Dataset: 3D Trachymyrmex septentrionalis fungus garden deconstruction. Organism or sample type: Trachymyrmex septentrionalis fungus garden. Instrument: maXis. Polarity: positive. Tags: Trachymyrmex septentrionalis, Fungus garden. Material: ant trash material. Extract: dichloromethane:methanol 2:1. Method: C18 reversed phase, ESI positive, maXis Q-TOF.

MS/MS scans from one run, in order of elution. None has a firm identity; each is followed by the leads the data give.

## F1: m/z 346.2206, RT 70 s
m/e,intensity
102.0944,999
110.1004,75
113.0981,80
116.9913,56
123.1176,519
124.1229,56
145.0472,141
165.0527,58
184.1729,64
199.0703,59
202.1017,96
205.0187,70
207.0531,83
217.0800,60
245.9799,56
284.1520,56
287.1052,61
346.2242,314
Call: Ion formula probably C17H32NO6+. A better scan would help confirm this. Much of the strong signal is not assigned to this ion.

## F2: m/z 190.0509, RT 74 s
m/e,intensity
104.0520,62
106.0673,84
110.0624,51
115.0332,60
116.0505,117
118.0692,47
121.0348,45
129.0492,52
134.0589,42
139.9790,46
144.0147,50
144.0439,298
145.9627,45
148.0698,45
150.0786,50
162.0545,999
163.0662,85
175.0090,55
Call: Ion formula probably C10H8NO3+. A better scan would help confirm this.

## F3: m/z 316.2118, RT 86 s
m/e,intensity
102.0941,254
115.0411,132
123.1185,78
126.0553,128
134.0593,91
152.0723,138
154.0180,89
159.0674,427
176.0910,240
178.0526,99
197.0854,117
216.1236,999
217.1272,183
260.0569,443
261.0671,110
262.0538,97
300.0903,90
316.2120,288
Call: Ion formula probably C16H30NO5+. A better scan would help confirm this.
